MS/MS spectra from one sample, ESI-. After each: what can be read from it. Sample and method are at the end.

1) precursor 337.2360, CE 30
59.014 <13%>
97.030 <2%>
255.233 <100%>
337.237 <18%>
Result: Ion formula probably C18H34NaO4-. This ion alone may not settle the call. Elutes at 1154 s.
Assigned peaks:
- 59.014 C2H3O2-
- 255.233 C16H31O2- (C2H3NaO2 lost)
- 337.237 C18H34NaO4- (precursor)

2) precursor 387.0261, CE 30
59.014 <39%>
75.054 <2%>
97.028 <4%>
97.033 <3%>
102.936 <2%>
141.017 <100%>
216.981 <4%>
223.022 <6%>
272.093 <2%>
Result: Reads as salt cluster ion (C10H15O10Na4-). Elutes at 1143 s.

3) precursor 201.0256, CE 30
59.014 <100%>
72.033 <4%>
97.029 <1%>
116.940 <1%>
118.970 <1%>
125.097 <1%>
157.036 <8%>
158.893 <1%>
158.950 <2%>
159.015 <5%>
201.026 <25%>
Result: Tentative formulas, best first: C5H5N4O5- (75% of fragment height). Elutes at 1152 s.

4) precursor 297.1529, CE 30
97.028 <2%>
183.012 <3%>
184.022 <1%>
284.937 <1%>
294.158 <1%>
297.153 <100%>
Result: Ion formula probably C16H25O3S-. Elutes at 1153 s.

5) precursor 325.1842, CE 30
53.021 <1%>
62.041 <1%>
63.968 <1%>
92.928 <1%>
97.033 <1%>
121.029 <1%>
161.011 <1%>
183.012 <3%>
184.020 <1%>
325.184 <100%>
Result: Ion C18H29O3S-, likely [M-H]- of C18H30O3S; structure open. A better scan would help confirm this. Elutes at 1142 s.
Assigned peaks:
- 121.029 C7H5O2-
- 183.012 C8H7O3S-
- 184.020 C8H8O3S-•
- 325.184 C18H29O3S- (precursor)
Ranked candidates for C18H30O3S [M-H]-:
- Dodecylbenzenesulfonic acid, CCCCCCCCCCCCc1ccc(S(=O)(=O)O)cc1 0.30
- 4-dodecan-3-ylbenzenesulfonic acid, CCCCCCCCCC(CC)c1ccc(S(=O)(=O)O)cc1 0.08
- 3-dodecylbenzenesulfonic acid, CCCCCCCCCCCCc1cccc(S(=O)(=O)O)c1 0.05
- 2-dodecylbenzenesulfonic acid, CCCCCCCCCCCCc1ccccc1S(=O)(=O)O 0.04
- 4-dodecan-4-ylbenzenesulfonic acid, CCCCCCCCC(CCC)c1ccc(S(=O)(=O)O)cc1 0.03
- not listed 0.50

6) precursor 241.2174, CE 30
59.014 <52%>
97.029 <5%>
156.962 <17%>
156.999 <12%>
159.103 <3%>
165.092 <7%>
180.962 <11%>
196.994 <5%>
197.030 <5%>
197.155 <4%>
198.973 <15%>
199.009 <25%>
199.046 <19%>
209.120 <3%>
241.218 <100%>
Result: Ion C15H29O2-, likely [M-H]- of C15H30O2; structure open. The spectrum may be mixed. Elutes at 1144 s.

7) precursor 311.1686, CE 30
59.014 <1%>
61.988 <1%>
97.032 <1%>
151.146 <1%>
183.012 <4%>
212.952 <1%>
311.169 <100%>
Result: The ion is C17H27O3S-. Class: Benzene and substituted derivatives. A better scan would help confirm this. Elutes at 1149 s.
Assigned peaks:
- 59.014 C2H3O2-
- 183.012 C8H7O3S-
- 311.169 C17H27O3S- (precursor)

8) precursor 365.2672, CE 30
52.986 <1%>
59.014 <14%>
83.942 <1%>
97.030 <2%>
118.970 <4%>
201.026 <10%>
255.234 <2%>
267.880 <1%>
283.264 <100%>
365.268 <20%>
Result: Tentative formulas, best first: C20H36F3O2- (67% of fragment height). Small ions: 59.014 C2H3O2-. Elutes at 1152 s.

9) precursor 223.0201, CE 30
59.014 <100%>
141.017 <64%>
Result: Reads as salt cluster ion (C6H9O6Na2-). Elutes at 1149 s.

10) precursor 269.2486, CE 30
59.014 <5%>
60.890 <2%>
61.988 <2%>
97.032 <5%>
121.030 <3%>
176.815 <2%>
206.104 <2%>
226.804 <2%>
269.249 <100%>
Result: Ion formula probably C17H33O2-. Elutes at 1151 s.

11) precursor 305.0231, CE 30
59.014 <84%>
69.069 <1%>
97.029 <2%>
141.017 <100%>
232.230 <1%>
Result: Reads as salt cluster ion (C8H12O8Na3-). Elutes at 1145 s.

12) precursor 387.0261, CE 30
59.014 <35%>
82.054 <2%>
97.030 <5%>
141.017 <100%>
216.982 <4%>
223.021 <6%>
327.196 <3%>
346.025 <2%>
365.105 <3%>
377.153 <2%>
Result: Reads as salt cluster ion (C10H15O10Na4-). Elutes at 1154 s.

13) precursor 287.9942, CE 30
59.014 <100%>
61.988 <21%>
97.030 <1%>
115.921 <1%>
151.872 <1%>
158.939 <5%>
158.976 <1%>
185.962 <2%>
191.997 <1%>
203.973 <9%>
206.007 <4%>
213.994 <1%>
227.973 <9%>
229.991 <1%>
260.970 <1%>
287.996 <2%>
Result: Tentative formulas, best first: C6H11NO8PS- (91% of fragment height). Small ions: 59.014 C2H3O2-. Elutes at 1144 s.

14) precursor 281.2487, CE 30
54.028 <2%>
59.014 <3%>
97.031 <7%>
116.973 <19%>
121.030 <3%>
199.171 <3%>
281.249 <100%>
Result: Ion formula probably C18H33O2-. Elutes at 1145 s.

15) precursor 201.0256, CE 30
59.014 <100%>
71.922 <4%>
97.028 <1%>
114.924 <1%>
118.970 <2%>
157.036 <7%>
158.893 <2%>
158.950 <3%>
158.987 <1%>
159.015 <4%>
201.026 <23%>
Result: Tentative formulas, best first: C5H5N4O5- (64% of fragment height). Elutes at 1141 s.

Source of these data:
Organism or sample type: Mus musculus
MS platform: Thermo Q Exactive Plus Orbitrap
Time: 48 hours after transfection
Method: negative ionization, reversed phase lipidomics
Strain: N2A Piezo1 knockout cell line
Material: Neuro2A cells
This injection: chromatography: Reversed phase; Agilent InfinityLab Poroshell 120 EC-C18 (100 x 3mm,2.7um)
Dataset: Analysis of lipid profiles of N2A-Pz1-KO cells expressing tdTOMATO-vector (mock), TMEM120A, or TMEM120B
